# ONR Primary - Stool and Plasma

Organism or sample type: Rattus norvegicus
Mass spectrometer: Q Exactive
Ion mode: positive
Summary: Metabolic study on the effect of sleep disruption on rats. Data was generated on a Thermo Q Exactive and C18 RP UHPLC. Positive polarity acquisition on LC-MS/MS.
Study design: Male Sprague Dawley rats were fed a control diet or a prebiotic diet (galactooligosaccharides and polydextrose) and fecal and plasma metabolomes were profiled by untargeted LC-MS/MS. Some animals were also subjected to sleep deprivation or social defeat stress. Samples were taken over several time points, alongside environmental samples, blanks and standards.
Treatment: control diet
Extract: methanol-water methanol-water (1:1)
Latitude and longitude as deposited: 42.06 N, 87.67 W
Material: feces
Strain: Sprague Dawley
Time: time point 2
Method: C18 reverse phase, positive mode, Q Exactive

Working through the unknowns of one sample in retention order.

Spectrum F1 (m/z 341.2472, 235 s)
Vs 50-100%: 341.247 [C23H33O2+ precursor]. M 5-20%: 81.070 [C6H9+], 93.070 [C7H9+], 95.086 [C7H11+], 105.070 [C8H9+], 107.086 [C8H11+], 119.086 [C9H11+], 133.102 [C10H13+], 145.101 [C11H13+], 147.117 [C11H15+], 159.117 [C12H15+], 173.132 [C13H17+], 213.163 [C16H21+], 281.227 [C21H29+ loss of C2H4O2].
Annotation: C23H33O2+; most likely C23H36O4 as [M+H-2H2O]+. No structure assigned. Likely class: Steroids and steroid derivatives.
Ranked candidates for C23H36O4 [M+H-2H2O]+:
CC(CC(=O)O)C1CCC2C3C=CC4CC(O)CCC4(C)C3CC(O)C12C (0.08)
CC(CC(=O)O)C1C=CC2C3C(O)CC4CC(O)CCC4(C)C3CCC12C (in silico) (0.05)
not listed (0.87)

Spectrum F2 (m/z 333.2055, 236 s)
Vs 50-100%: 315.195 [C20H27O3+ loss of H2O], 333.205 [C20H29O4+ precursor]. S 20-50%: 269.190 [C19H25O+ loss of CH2O2 + H2O], 287.200, 297.186 [C20H25O2+ loss of 2 H2O]. M 5-20%: 95.086 [C7H11+], 105.070 [C8H9+], 107.086 [C8H11+], 121.101 [C9H13+], 131.085 [C10H11+], 145.101 [C11H13+], 147.080 [C10H11O+], 251.178, 303.195 [C19H27O3+ loss of CH2O].
Annotation: C20H29O4+; most likely C20H28O4 as [M+H]+. No structure assigned.

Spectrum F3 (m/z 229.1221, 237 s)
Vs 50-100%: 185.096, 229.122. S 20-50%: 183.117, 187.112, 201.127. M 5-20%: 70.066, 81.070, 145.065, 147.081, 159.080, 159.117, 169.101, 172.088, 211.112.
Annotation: Losses from the precursor: H2O to 211.112, CO to 201.127, C2H2O to 187.112, CH2O2 to 183.117. Small ions: 169.101 C13H13+, 159.117 C12H15+, 81.070 C6H9+.

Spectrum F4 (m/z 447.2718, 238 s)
Vs 50-100%: 447.272 [C24H40NaO6+ precursor]. M 5-20%: 81.070 [C6H9+], 95.086 [C7H11+], 107.086 [C8H11+], 109.101 [C8H13+], 121.101 [C9H13+], 322.085, 411.289, 429.300. W 0-5%: 69.071 [C5H9+], 83.086 [C6H11+], 93.070 [C7H9+], 185.132 [C14H17+], 201.092 [C13H13O2+].
Annotation: Ion formula probably C24H40NaO6+. This scan alone may not settle the call.

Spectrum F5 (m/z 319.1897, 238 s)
Vs 50-100%: 227.179 [C17H23+ loss of C2H4O4], 273.184. S 20-50%: 255.175 [C18H23O+ loss of CH2O2 + H2O], 319.189 [C19H27O4+ precursor]. M 5-20%: 81.070 [C6H9+], 95.086 [C7H11+], 107.085 [C8H11+], 119.086 [C9H11+], 133.101 [C10H13+], 145.101 [C11H13+], 147.116 [C11H15+], 171.117 [C13H15+], 194.118, 228.182.
Annotation: C19H27O4+; most likely C19H26O4 as [M+H]+. No structure assigned.

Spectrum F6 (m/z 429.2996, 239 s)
Vs 50-100%: 203.068, 411.292. S 20-50%: 81.070 [C6H9+], 93.071 [C7H9+], 95.086 [C7H11+], 107.086 [C8H11+], 109.102 [C8H13+], 121.101 [C9H13+], 145.101 [C11H13+], 157.101 [C12H13+], 159.116 [C12H15+], 171.117 [C13H15+], 211.148 [C16H19+], 429.304 [C27H41O4+ precursor].
Annotation: Ion formula C27H41O4+; adduct and structure open.

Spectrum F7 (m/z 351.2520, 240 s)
Vs 50-100%: 107.086 [C8H11+], 147.117 [C11H15+], 269.190 [C19H25O+ loss of C2H10O3], 297.220, 303.195 [C19H27O3+ loss of C2H8O], 315.232 [C21H31O2+ loss of 2 H2O], 333.206. S 20-50%: 95.086 [C7H11+], 121.101 [C9H13+], 159.117 [C12H15+], 257.190 [C18H25O+ loss of C3H10O3], 287.200, 315.195, 333.242 [C21H33O3+ loss of H2O].
Annotation: Ion formula probably C21H35O4+.
Ranked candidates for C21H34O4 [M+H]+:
3alpha,20alpha,21-Trihydroxy-5beta-pregnane-11-one, CC12CC(=O)C3C(CCC4CC(O)CCC43C)C1CCC2C(O)CO (0.13)
Pregnanetriolone, CC(O)C1(O)CCC2C3CCC4CC(O)CCC4(C)C3C(=O)CC21C (0.06)
not listed (0.81)

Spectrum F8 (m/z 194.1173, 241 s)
Vs 50-100%: 135.044 [C8H7O2+ loss of C3H9N], 194.118 [C11H16NO2+ precursor]. M 5-20%: 58.066 [C3H8N+], 119.086 [C9H11+ loss of C2H5NO2], 133.101 [C10H13+ loss of CH3NO2], 135.081 [C9H11O+ loss of C2H5NO], 147.117. W 0-5%: 95.086 [C7H11+ loss of C4H5NO2], 105.070 [C8H9+ loss of C3H7NO2], 133.065 [C9H9O+ loss of C2H7NO], 135.117 [C10H15+ loss of CHNO2], 148.120, 175.112, 180.080.
Annotation: Ion formula C11H16NO2+; adduct and structure open. This scan alone may not settle the call.

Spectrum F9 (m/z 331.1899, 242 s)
Vs 50-100%: 267.174 [C19H23O+ loss of CH2O2 + H2O], 285.184, 331.190 [C20H27O4+ precursor]. S 20-50%: 211.112 [C15H15O+], 288.122, 313.179. M 5-20%: 81.070 [C6H9+], 83.086 [C6H11+], 107.086 [C8H11+], 109.101 [C8H13+], 147.117 [C11H15+], 159.117 [C12H15+], 161.132 [C12H17+], 313.216.
Annotation: C20H27O4+; most likely C20H26O4 as [M+H]+. No structure assigned.
Ranked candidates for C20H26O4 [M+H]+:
15-Hydroxy-7-oxodehydroabietic acid, CC(C)(O)c1ccc2c(c1)C(=O)CC1C(C)(C(=O)O)CCCC21C (0.34)
C=C1C(=O)C23CCC4C(C)(C(=O)O)CCCC4(C)C2=CCC1(O)C3 (0.09)
C=C(CO)c1ccc2c(c1)C(O)CC1C(C)(C(=O)O)CCCC21C (0.07)
C=C1C(=O)C23CC1CC=C2C1(C)CCCC(C)(C(=O)O)C1C(O)C3 (0.04)
not listed (0.46)

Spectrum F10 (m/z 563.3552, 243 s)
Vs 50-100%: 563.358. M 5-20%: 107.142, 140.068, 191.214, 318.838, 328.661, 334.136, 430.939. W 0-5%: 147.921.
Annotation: Ion formula probably C30H52NaO8+. This scan alone may not settle the call.

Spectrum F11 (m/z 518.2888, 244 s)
Vs 50-100%: 518.290 [C27H45NNaO5S+ precursor]. S 20-50%: 454.293 [C26H41NNaO4+ loss of CH4OS]. W 0-5%: 54.964, 147.991, 158.014, 242.145, 472.549.
Annotation: Ion formula probably C27H45NNaO5S+. This scan alone may not settle the call.

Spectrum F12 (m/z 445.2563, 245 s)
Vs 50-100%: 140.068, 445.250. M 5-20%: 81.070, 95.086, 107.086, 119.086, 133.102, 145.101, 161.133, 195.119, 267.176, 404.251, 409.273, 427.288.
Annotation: Small ions: 161.133 C12H17+, 145.101 C11H13+, 133.102 C10H13+, 119.086 C9H11+, 107.086 C8H11+, 95.086 C7H11+, 81.070 C6H9+.

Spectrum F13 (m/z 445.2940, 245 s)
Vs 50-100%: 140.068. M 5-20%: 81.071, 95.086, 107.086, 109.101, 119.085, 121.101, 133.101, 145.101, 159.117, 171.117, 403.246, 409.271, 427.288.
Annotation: Ion formula C27H41O5+; adduct and structure open.

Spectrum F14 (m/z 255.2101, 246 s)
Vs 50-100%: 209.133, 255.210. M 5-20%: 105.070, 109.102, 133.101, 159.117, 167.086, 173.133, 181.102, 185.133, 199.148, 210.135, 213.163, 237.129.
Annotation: Ion formula C19H27+; adduct and structure open. Possibly formed in the source.

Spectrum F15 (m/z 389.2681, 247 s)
Vs 50-100%: 353.247, 371.257. S 20-50%: 95.086 [C7H11+], 119.086 [C9H11+], 133.101 [C10H13+], 145.101 [C11H13+], 157.101 [C12H13+], 159.117 [C12H15+], 197.133 [C15H17+], 211.149 [C16H19+], 247.170 [C16H23O2+], 335.236, 371.184, 389.269 [C24H37O4+ precursor].
Annotation: Ion formula C24H37O4+; adduct and structure open.

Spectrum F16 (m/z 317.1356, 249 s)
Vs 50-100%: 317.136 [C16H22NaO5+ precursor]. S 20-50%: 271.205, 299.125 [C16H20NaO4+ loss of H2O]. M 5-20%: 107.086 [C8H11+], 121.101 [C9H13+], 123.117 [C9H15+], 147.117 [C11H15+], 175.111 [C12H15O+], 193.122 [C12H17O2+], 197.133 [C15H17+], 211.148, 215.143 [C15H19O+], 253.195, 299.200.
Annotation: C16H22NaO5+; most likely C16H22O5 as [M+Na]+. No structure assigned.

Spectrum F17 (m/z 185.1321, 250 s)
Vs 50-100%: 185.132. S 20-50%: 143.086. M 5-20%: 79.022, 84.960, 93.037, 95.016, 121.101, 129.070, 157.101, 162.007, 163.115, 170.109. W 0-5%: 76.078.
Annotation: Ion formula C14H17+; adduct and structure open.

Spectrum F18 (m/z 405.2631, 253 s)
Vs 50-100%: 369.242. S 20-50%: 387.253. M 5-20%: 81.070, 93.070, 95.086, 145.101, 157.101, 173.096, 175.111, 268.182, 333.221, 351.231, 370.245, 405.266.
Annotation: C24H37O5+; most likely C24H36O5 as [M+H]+. No structure assigned.

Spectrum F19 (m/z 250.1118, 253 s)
Vs 50-100%: 182.049 [C6H8N5S+ loss of C5H8], 250.112 [C11H16N5S+ precursor]. M 5-20%: 69.071 [C5H9+], 194.049 [C7H8N5S+ loss of C4H8]. W 0-5%: 134.046 [C5H4N5+], 165.023, 178.046, 183.053, 187.052, 196.057, 209.132.
Annotation: [M+H]+ of C11H15N5S; best candidate, uncertain: N-(3-methylbut-2-enyl)-2-methylsulfanyl-7H-purin-6-amine, CSc1nc(NCC=C(C)C)c2[nH]cnc2n1.
Ranked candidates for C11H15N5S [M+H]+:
N-(3-methylbut-2-enyl)-2-methylsulfanyl-7H-purin-6-amine, CSc1nc(NCC=C(C)C)c2[nH]cnc2n1 (0.62)
not listed (0.38)

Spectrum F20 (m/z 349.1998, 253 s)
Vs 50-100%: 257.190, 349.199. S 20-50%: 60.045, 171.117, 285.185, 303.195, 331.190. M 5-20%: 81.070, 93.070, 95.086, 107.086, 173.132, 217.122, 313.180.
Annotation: Losses from the precursor: H2O to 331.190, 2 H2O to 313.180, CH2O2 to 303.195, CH2O2 + H2O to 285.185. Small ions: 171.117 C13H15+, 107.086 C8H11+, 95.086 C7H11+, 93.070 C7H9+, 81.070 C6H9+.

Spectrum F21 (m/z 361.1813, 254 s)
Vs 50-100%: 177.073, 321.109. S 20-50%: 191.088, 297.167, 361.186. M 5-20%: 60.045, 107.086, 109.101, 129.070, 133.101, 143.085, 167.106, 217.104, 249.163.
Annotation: Small ions: 143.085 C11H11+, 133.101 C10H13+, 129.070 C10H9+, 109.101 C8H13+, 107.086 C8H11+.

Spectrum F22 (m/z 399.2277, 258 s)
Vs 50-100%: 168.102 [C9H14NO2+]. S 20-50%: 107.049 [C7H7O+], 293.186 [C16H25N2O3+]. M 5-20%: 81.070 [C6H9+], 108.081 [C7H10N+], 150.091 [C9H12NO+], 274.144 [C16H20NO3+], 275.175. W 0-5%: 133.101 [C10H13+], 145.101 [C11H13+], 147.117 [C11H15+], 169.105, 294.189, 381.277.
Annotation: C23H31N2O4+; most likely C23H30N2O4 as [M+H]+. No structure assigned.

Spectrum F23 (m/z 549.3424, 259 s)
Vs 50-100%: 300.183 [C18H24N2O2+•]. S 20-50%: 299.175 [C18H23N2O2+], 549.343 [C32H45N4O4+ precursor]. M 5-20%: 301.187, 424.258, 425.267 [C25H35N3O3+•]. W 0-5%: 285.160.
Annotation: C32H45N4O4+; most likely C32H44N4O4 as [M+H]+. No structure assigned. Likely class: Tetrapyrroles and derivatives. This scan alone may not settle the call.

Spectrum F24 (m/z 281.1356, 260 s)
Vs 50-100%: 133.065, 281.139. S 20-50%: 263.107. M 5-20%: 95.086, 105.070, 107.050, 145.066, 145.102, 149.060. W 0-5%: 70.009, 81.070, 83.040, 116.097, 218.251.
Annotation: Small ions: 145.102 C11H13+, 105.070 C8H9+, 95.086 C7H11+.

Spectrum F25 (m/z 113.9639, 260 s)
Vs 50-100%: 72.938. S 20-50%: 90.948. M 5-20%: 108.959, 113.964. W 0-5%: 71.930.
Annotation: Reads as iron adduct ion (FeC2H4NO+).

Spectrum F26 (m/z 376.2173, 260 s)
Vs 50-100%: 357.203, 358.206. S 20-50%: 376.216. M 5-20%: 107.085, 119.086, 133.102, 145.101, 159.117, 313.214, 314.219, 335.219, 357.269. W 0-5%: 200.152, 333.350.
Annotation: Ion formula C20H32NaO5+; adduct and structure open. The selected precursor is its M+1 isotope peak.

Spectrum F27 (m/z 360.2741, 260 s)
Vs 50-100%: 60.045 [C2H6NO+]. S 20-50%: 173.117 [C9H17O3+], 187.133 [C10H19O3+]. M 5-20%: 109.102 [C8H13+], 142.122 [C8H16NO+], 155.106 [C9H15O2+], 160.133 [C8H18NO2+], 269.190, 343.226, 360.274 [C19H38NO5+ precursor]. W 0-5%: 99.081 [C6H11O+], 283.169, 297.220, 325.217.
Annotation: C19H38NO5+; most likely C19H37NO5 as [M+H]+. No structure assigned.

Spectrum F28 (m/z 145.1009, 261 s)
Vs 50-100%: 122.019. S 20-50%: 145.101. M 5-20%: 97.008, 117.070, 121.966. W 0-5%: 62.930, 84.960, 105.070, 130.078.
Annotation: Ion formula C11H13+; adduct and structure open. This scan alone may not settle the call. Much of the strong signal is not assigned to this ion.

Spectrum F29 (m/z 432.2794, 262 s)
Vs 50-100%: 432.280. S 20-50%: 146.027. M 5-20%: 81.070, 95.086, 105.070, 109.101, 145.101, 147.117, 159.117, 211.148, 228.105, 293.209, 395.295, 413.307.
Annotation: Small ions: 159.117 C12H15+, 147.117 C11H15+, 145.101 C11H13+, 109.101 C8H13+, 105.070 C8H9+, 95.086 C7H11+, 81.070 C6H9+.
